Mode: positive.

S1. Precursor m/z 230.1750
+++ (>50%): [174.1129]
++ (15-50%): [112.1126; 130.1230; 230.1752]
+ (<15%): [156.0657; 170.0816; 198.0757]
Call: Likely Icaridin, CCC(C)OC(=O)N1CCCCC1CCO (C12H23NO3, [M+H]+). Eluted at 194 s.
Annotated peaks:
  112.1126 = C7H14N+
  130.1230 = C7H16NO+ (piece *N1CCCCC1CCO)
  174.1129 = C8H16NO3+ (piece *OC(=O)N1CCCCC1CCO)
  230.1752 = C12H24NO3+ precursor
Chance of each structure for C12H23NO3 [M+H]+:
  Icaridin, CCC(C)OC(=O)N1CCCCC1CCO 80%
  none of these 20%

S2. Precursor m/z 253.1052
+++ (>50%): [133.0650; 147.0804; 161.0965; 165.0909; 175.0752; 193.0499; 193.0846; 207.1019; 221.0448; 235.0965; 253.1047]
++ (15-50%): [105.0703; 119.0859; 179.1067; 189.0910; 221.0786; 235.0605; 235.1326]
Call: Ion formula C11H18NaO5+; adduct and structure open. Another ion of the same compound would help confirm this. Eluted at 195 s.
Annotated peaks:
  105.0703 = C8H9+
  119.0859 = C9H11+
  133.0650 = C9H9O+
  147.0804 = C10H11O+
  161.0965 = C11H13O+ (H5NaO4 lost)
  165.0909 = C10H13O2+ (CH5NaO3 lost)
  175.0752 = C11H11O2+ (H7NaO3 lost)
  179.1067 = C11H15O2+ (H3NaO3 lost)
  193.0846 = C9H14NaO3+ (C2H4O2 lost)
  221.0786 = C10H14NaO4+ (CH4O lost)
  253.1047 = C11H18NaO5+ precursor

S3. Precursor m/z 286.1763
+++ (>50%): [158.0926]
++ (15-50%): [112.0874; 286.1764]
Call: Formula candidates: C13H24N3O4+, score 0.75. Top candidate: [M+H]+ of C13H23N3O4. If C13H24N3O4+: assigned ions: 158.0926 C6H12N3O2+, 112.0874 C5H10N3+. Eluted at 194 s.

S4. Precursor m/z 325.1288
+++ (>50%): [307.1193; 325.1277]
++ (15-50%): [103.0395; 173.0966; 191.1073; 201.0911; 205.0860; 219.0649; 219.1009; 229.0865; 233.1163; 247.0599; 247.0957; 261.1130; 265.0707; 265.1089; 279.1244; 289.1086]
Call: Likely formula C16H20O7 ([M+H]+, ion C16H21O7+). Eluted at 193 s.
Annotated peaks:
  103.0395 = C4H7O3+
  173.0966 = C12H13O+
  191.1073 = C12H15O2+
  201.0911 = C13H13O2+
  205.0860 = C12H13O3+
  229.0865 = C14H13O3+ (C2H8O4 lost)
  247.0599 = C13H11O5+ (C3H10O2 lost)
  261.1130 = C15H17O4+ (CH2O2 + H2O lost)
  265.0707 = C13H13O6+ (C3H8O lost)
  265.1089 = C14H17O5+ (C2H4O2 lost)
  279.1244 = C15H19O5+ (CH2O2 lost)
  289.1086 = C16H17O5+ (2 H2O lost)
  307.1193 = C16H19O6+ (H2O lost)
  325.1277 = C16H21O7+ precursor

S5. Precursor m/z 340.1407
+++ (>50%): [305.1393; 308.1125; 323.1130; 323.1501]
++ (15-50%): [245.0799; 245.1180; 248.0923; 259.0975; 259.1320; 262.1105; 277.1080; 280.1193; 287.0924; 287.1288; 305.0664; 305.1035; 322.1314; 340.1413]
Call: Neutral losses: H2O to 322.1314, H2O + NH3 to 305.1035, C2H4O2 to 280.1193. Eluted at 194 s.

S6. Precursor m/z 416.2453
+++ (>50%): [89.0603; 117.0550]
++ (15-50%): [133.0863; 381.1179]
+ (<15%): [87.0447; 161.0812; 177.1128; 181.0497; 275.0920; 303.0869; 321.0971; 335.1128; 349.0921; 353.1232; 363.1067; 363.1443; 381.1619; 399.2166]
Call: By mass alone: 117.0550 C5H9O3+, 89.0603 C4H9O2+, 87.0447 C4H7O2+. Commonly read as 89.0603 (polyethylene glycol unit), though other structures fit. Formula candidates: C24H34NO5+, score 0.20; C21H38NO5S+, score 0.10. Eluted at 195 s.

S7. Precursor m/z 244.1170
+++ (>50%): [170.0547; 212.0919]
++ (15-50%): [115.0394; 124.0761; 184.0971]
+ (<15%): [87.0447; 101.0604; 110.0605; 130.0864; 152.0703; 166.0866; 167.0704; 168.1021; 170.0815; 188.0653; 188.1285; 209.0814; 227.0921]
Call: Best ion formula, uncertain: C11H18NO5+. Eluted at 198 s.
Annotated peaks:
  87.0447 = C4H7O2+
  101.0604 = C5H9O2+
  110.0605 = C6H8NO+
  115.0394 = C5H7O3+
  124.0761 = C7H10NO+
  130.0864 = C6H12NO2+
  152.0703 = C8H10NO2+ (C3H8O3 lost)
  166.0866 = C9H12NO2+ (C2H6O3 lost)
  167.0704 = C9H11O3+ (C2H7NO2 lost)
  168.1021 = C9H14NO2+ (C2H4O3 lost)
  170.0815 = C8H12NO3+ (C3H6O2 lost)
  184.0971 = C9H14NO3+ (C2H4O2 lost)
  188.1285 = C9H18NO3+ (C2O2 lost)
  209.0814 = C11H13O4+ (H2O + NH3 lost)
  212.0919 = C10H14NO4+ (CH4O lost)
  227.0921 = C11H15O5+ (NH3 lost)

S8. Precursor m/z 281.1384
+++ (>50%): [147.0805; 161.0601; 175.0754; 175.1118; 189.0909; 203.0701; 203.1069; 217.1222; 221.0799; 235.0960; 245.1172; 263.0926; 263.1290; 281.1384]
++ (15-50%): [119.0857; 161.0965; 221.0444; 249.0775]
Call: Likely formula C15H20O5 ([M+H]+, ion C15H21O5+). Eluted at 198 s.
Annotated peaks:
  119.0857 = C9H11+
  147.0805 = C10H11O+
  161.0601 = C10H9O2+
  161.0965 = C11H13O+
  175.0754 = C11H11O2+
  175.1118 = C12H15O+
  189.0909 = C12H13O2+ (C3H8O3 lost)
  203.0701 = C12H11O3+ (C3H10O2 lost)
  203.1069 = C13H15O2+ (C2H6O3 lost)
  217.1222 = C14H17O2+ (CH2O2 + H2O lost)
  245.1172 = C15H17O3+ (2 H2O lost)
  263.1290 = C15H19O4+ (H2O lost)
  281.1384 = C15H21O5+ precursor

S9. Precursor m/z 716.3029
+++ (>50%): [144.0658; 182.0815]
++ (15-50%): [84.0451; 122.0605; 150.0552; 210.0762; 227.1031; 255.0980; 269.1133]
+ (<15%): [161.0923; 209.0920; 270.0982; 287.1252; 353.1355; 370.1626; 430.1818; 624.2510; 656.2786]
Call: Best ion formula, uncertain: C30H46N5O15+. Eluted at 199 s.
Annotated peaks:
  84.0451 = C4H6NO+
  122.0605 = C7H8NO+
  144.0658 = C6H10NO3+
  150.0552 = C8H8NO2+
  161.0923 = C6H13N2O3+
  182.0815 = C9H12NO3+
  209.0920 = C10H13N2O3+
  210.0762 = C10H12NO4+
  227.1031 = C10H15N2O4+
  255.0980 = C11H15N2O5+
  269.1133 = C12H17N2O5+
  270.0982 = C12H16NO6+
  287.1252 = C12H19N2O6+
  370.1626 = C16H24N3O7+
  656.2786 = C28H42N5O13+ (C2H4O2 lost)

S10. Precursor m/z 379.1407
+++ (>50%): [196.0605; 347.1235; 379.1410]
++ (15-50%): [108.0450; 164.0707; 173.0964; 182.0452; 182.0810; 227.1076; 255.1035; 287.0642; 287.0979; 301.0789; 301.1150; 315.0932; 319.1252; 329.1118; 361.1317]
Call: Best ion formula, uncertain: C19H23O8+. This scan alone may not settle the call. Some main peaks are unassigned, so the spectrum may be mixed. Eluted at 199 s.

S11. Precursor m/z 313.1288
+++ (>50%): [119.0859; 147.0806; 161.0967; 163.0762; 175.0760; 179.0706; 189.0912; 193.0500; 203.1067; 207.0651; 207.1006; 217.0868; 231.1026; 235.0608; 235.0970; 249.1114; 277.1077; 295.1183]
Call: Probably not a sample metabolite as such: calcium adduct ion, CaC12H26O5Na+. Eluted at 194 s.

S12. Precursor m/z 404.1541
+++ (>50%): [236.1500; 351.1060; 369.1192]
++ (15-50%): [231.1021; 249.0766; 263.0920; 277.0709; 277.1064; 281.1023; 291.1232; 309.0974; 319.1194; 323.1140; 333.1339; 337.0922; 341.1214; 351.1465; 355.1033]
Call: Best ion formula, uncertain: C17H26NO10+. This scan alone may not settle the call. Eluted at 196 s.
Annotated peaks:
  231.1021 = C14H15O3+
  236.1500 = C10H22NO5+
  263.0920 = C14H15O5+
  277.0709 = C14H13O6+
  281.1023 = C14H17O6+
  291.1232 = C16H19O5+
  309.0974 = C15H17O7+ (C2H9NO3 lost)
  323.1140 = C16H19O7+ (CH7NO3 lost)
  337.0922 = C16H17O8+ (CH9NO2 lost)
  355.1033 = C16H19O9+ (CH7NO lost)
  369.1192 = C17H21O9+ (H2O + NH3 lost)

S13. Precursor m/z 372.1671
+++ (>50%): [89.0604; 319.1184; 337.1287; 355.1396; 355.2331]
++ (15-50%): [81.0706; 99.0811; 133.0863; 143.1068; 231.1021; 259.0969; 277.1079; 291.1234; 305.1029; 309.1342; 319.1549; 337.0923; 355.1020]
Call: Likely formula C17H22O8 ([M+NH4]+, ion C17H26NO8+). This scan alone may not settle the call. Eluted at 194 s.
Annotated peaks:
  81.0706 = C6H9+
  89.0604 = C4H9O2+
  99.0811 = C6H11O+
  133.0863 = C6H13O3+
  143.1068 = C8H15O2+
  231.1021 = C14H15O3+
  259.0969 = C15H15O4+
  277.1079 = C15H17O5+ (C2H9NO3 lost)
  291.1234 = C16H19O5+ (CH7NO3 lost)
  305.1029 = C16H17O6+ (CH9NO2 lost)
  309.1342 = C16H21O6+ (CH5NO2 lost)
  319.1184 = C17H19O6+ (2 H2O + NH3 lost)
  337.1287 = C17H21O7+ (H2O + NH3 lost)
  355.1396 = C17H23O8+ (NH3 lost)

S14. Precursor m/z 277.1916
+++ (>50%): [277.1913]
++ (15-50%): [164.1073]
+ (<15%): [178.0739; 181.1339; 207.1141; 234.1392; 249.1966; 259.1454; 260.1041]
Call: Neutral losses: CO to 249.1966. Formula candidates: C16H25N2O2+, score 0.34. Eluted at 197 s.

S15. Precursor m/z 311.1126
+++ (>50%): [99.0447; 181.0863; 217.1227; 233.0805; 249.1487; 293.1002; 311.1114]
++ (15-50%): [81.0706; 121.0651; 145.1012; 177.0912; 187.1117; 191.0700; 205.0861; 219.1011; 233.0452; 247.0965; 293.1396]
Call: Neutral losses: CH2O2 + H2O to 247.0965. By mass alone: 145.1012 C11H13+, 99.0447 C5H7O2+, 81.0706 C6H9+. Eluted at 197 s.

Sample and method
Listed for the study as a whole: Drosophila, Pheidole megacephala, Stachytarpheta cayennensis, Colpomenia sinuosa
Acquired on: Q Exactive
Sample: extract: methanol (100%); material: seawater dissolved organic matter; method: C18 reverse phase, positive mode, Q Exactive; latitude and longitude as deposited: 21.64 N, 158.05 W
Data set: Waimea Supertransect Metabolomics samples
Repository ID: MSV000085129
